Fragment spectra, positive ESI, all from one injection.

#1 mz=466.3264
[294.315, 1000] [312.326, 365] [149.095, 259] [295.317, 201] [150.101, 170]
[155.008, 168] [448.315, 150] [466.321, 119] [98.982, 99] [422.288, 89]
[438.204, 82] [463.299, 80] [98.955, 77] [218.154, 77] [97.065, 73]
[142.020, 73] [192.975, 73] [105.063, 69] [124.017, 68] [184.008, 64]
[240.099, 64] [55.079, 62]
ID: Likely the lipid LPE O-18:1 (C23H48NO6P, [M+H]+). Retention time: 4.4 min.
Assigned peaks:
  m/z 97.065 C6H9O+
  m/z 149.095 C10H13O+
  m/z 240.099 C8H19NO5P+
  m/z 294.315 C20H40N+
  m/z 312.326 C20H42NO+

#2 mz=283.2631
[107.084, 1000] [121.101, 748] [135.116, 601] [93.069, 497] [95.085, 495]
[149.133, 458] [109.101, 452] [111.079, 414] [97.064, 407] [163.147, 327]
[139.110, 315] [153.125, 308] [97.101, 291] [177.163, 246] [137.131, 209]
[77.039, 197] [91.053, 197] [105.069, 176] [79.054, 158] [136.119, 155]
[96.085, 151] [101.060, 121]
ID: C18H35O2+; most likely C18H34O2 as [M+H]+. No structure assigned. Class: Fatty Acyls. Retention time: 4.4 min.
Assigned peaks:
  m/z 79.054 C6H7+
  m/z 91.053 C7H7+
  m/z 93.069 C7H9+
  m/z 95.085 C7H11+
  m/z 97.064 C6H9O+
  m/z 97.101 C7H13+
  m/z 101.060 C5H9O2+
  m/z 105.069 C8H9+
  m/z 107.084 C8H11+
  m/z 109.101 C8H13+
  m/z 111.079 C7H11O+
  m/z 121.101 C9H13+
  m/z 135.116 C10H15+
  m/z 137.131 C10H17+
  m/z 149.133 C11H17+

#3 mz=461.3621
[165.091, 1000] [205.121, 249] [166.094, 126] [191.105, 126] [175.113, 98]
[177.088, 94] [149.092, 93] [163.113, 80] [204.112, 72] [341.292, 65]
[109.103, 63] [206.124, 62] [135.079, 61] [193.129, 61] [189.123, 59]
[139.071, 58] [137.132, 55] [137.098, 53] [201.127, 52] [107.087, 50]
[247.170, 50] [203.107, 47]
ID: C29H49O4+; most likely C29H48O4 as [M+H]+. No structure assigned. Class: Prenol lipids. Retention time: 4.6 min.
Candidates, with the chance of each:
  13'-carboxy-alpha-tocopherol, Cc1c(C)c2c(c(C)c1O)CCC(C)(CCCC(C)CCCC(C)CCCC(C)C(=O)O)O2 as [M+H]+ 40%
  Cc1c(C)c2c(c(C)c1O)CCC(C)(CCCC(C)CCCC(C)(O)CCC(O)C(C)(C)O)O2 as [M+H-H2O]+ 6%
  other 54%
Assigned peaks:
  m/z 135.079 C9H11O+
  m/z 137.132 C10H17+
  m/z 165.091 C10H13O2+
  m/z 191.105 C12H15O2+
  m/z 201.127 C14H17O+
  m/z 203.107 C13H15O2+
  m/z 205.121 C13H17O2+

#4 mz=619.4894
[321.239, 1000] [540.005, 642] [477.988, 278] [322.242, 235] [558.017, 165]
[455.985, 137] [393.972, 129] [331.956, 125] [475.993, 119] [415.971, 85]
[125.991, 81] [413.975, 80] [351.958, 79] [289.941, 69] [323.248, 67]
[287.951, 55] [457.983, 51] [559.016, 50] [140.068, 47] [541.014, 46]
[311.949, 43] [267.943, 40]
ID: The ion is C36H68NaO6+. Some main peaks are unassigned, so the spectrum may be mixed. Retention time: 4.7 min.

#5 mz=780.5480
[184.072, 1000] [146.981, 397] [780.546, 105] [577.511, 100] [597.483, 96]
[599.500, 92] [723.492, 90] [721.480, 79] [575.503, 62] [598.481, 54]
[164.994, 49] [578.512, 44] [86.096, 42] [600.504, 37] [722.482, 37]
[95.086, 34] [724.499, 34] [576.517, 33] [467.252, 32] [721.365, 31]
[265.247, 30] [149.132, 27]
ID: Likely the lipid PC 36:5 (C44H78NO8P, [M+H]+). This scan alone may not settle the call. Retention time: 4.8 min.
Assigned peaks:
  m/z 86.096 C5H12N+
  m/z 164.994 C4H6O5P+
  m/z 575.503 C37H67O4+
  m/z 597.483 C32H70O7P+
  m/z 599.500 C39H67O4+
  m/z 721.480 C41H70O8P+
  m/z 723.492 C41H72O8P+
  m/z 780.546 C44H79NO8P+ precursor

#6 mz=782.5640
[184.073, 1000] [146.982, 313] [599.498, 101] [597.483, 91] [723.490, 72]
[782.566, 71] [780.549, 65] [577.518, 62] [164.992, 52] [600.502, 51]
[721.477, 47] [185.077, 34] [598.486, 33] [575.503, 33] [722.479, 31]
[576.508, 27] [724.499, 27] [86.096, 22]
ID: Best ion formula, uncertain: C44H81NO8P+. Class: Glycerophospholipids. Retention time: 5.1 min.
Assigned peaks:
  m/z 577.518 C37H69O4+
  m/z 782.566 C44H81NO8P+ precursor

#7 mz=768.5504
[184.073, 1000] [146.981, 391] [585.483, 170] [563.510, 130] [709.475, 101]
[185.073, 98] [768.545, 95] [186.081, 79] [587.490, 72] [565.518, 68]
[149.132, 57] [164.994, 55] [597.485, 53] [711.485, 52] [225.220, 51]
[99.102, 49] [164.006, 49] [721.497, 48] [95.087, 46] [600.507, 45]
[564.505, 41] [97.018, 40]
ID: Best ion formula, uncertain: C43H79NO8P+. Retention time: 5.2 min.
Assigned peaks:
  m/z 149.132 C11H17+
  m/z 164.994 C4H6O5P+
  m/z 225.220 C15H29O+
  m/z 565.518 C36H69O4+
  m/z 600.507 C35H71NO4P+
  m/z 768.545 C43H79NO8P+ precursor

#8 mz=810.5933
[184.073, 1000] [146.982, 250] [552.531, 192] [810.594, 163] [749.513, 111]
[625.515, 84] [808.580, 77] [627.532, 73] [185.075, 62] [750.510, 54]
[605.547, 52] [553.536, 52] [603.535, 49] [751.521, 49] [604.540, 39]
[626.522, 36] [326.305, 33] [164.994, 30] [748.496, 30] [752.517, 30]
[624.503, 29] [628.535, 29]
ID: Best ion formula, uncertain: C44H86NNaO8P+. This scan alone may not settle the call. Retention time: 5.2 min.
Assigned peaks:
  m/z 146.982 C2H5NaO4P+
  m/z 552.531 C35H70NO3+
  m/z 751.521 C41H77NaO8P+
  m/z 810.594 C44H86NNaO8P+ precursor

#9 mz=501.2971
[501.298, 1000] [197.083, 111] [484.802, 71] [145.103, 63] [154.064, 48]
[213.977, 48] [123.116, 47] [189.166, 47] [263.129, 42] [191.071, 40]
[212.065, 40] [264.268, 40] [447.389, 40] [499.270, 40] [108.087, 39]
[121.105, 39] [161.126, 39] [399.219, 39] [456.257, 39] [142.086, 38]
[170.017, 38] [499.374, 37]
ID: Best ion formula, uncertain: C31H42NaO4+. This ion alone may not settle the call. Retention time: 5.5 min.

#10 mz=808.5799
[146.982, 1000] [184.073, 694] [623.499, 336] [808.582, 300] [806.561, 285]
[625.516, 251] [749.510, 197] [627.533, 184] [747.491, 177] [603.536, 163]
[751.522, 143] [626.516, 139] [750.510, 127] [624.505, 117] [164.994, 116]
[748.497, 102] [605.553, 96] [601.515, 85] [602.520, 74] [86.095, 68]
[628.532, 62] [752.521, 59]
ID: Best ion formula, uncertain: C44H84NNaO8P+. Class: Glycerophospholipids. Retention time: 5.6 min.
Assigned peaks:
  m/z 86.095 C5H12N+
  m/z 146.982 C2H5NaO4P+
  m/z 603.536 C42H69NO+•
  m/z 627.533 C41H71O4+
  m/z 751.522 C41H77NaO8P+
  m/z 808.582 C44H84NNaO8P+ precursor

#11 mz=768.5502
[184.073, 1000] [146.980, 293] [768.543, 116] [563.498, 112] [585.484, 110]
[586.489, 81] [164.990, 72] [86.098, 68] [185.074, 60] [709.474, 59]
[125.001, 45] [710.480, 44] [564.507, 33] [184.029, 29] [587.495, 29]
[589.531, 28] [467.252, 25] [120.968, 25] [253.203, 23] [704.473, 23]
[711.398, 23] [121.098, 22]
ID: Best ion formula, uncertain: C43H79NO8P+. Class: Glycerophospholipids. Retention time: 5.8 min.
Assigned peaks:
  m/z 585.484 C38H65O4+
  m/z 768.543 C43H79NO8P+ precursor

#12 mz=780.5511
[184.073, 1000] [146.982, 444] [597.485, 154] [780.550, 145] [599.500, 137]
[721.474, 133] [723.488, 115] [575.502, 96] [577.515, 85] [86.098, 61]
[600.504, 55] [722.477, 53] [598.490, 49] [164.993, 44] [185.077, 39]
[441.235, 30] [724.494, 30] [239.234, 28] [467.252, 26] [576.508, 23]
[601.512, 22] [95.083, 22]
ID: Best ion formula, uncertain: C42H80NNaO8P+. Class: Glycerophospholipids. Retention time: 5.8 min.
Assigned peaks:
  m/z 146.982 C2H5NaO4P+
  m/z 575.502 C37H67O4+
  m/z 721.474 C39H71NaO8P+
  m/z 723.488 C39H73NaO8P+
  m/z 780.550 C42H80NNaO8P+ precursor

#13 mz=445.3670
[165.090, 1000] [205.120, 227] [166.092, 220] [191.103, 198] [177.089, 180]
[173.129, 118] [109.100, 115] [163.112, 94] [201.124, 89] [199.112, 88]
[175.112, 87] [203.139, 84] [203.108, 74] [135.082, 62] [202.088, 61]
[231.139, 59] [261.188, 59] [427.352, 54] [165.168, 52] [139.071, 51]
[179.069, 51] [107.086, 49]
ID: C29H49O3+; most likely C29H48O3 as [M+H]+. No structure assigned. Class: Prenol lipids. Retention time: 6.0 min.
Candidates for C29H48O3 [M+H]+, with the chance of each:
  Cc1c(C)c2c(c(C)c1O)CCC(C)(CCC1OC1(C)CCCC(C)CCCC(C)C)O2 (in silico) 5%
  Cc1c(C)c2c(c(C)c1O)CC(=O)C(C)(CCCC(C)CCCC(C)CCCC(C)C)O2 4%
  CC(=CC(O)CC1(C)CCc2c(C)c(O)c(C)c(C)c2O1)CCCC(C)CCCC(C)C (in silico) 3%
  other 88%
Assigned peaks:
  m/z 107.086 C8H11+
  m/z 109.100 C8H13+
  m/z 165.090 C10H13O2+
  m/z 175.112 C12H15O+
  m/z 177.089 C11H13O2+
  m/z 179.069 C10H11O3+

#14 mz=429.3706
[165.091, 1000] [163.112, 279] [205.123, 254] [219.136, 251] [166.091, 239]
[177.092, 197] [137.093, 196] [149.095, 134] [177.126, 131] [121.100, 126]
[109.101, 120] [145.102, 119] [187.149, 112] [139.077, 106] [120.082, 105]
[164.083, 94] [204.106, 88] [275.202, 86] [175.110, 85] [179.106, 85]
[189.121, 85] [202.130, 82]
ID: Tentative formulas, best first: C29H49O2+ (score 0.15, explains 26%). By mass alone: 165.091 C10H13O2+. Retention time: 6.1 min.

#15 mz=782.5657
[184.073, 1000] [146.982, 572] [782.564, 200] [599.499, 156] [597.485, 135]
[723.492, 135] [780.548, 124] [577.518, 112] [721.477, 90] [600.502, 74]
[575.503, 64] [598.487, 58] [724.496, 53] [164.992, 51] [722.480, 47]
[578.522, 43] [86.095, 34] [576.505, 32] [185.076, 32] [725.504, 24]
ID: Best ion formula, uncertain: C42H82NNaO8P+. Class: Glycerophospholipids. Retention time: 6.1 min.
Assigned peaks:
  m/z 146.982 C2H5NaO4P+
  m/z 164.992 C2H7NaO5P+
  m/z 577.518 C37H69O4+
  m/z 723.492 C39H73NaO8P+
  m/z 782.564 C42H82NNaO8P+ precursor

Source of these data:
Sample origin: Mus musculus
Acquired on: impact
Run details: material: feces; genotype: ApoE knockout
Study: ApoE-Knockout Mice Hypoxia Antibiotics
